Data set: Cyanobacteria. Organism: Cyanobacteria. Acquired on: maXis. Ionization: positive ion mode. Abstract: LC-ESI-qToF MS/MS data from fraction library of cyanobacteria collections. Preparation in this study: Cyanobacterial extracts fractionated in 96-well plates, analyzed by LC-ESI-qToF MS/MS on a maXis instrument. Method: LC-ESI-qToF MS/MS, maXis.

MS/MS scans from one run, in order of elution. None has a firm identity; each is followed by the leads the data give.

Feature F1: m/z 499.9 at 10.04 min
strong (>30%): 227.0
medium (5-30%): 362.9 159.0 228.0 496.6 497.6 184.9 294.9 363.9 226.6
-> Reads as inorganic or metal-containing ion. This scan alone may not settle the call. Estimated probability 0.63.

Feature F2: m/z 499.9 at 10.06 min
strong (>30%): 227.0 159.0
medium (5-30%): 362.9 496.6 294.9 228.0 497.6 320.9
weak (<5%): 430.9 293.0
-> Reads as inorganic or metal-containing ion. This scan alone may not settle the call. Estimated probability 0.60.

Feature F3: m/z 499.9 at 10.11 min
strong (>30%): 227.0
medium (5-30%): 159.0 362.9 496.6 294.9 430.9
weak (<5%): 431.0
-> Reads as inorganic or metal-containing ion. This scan alone may not settle the call. Estimated probability 0.60.

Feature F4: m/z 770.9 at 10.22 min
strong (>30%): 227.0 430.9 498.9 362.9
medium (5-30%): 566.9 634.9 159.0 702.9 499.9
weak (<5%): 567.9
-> Likely salt cluster ion: C11H7O18F6Na10+. This scan alone may not settle the call. Estimated probability 0.73.

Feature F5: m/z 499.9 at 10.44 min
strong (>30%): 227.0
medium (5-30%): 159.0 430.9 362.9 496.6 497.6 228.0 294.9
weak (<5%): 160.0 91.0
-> Reads as inorganic or metal-containing ion. This scan alone may not settle the call. Estimated probability 0.62.

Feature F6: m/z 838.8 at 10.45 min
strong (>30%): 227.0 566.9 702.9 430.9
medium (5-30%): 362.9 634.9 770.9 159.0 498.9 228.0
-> Likely salt cluster ion: C12H8O20F6Na11+. This scan alone may not settle the call. Estimated probability 0.87.

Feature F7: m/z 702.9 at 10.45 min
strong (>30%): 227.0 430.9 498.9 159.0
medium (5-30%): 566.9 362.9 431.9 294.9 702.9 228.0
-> Likely salt cluster ion: C10H6O16F6Na9+. This scan alone may not settle the call. Estimated probability 0.82.

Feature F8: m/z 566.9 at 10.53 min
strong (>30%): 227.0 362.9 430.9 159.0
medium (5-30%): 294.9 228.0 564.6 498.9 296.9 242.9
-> Reads as inorganic or metal-containing ion. This scan alone may not settle the call. Estimated probability 0.54.
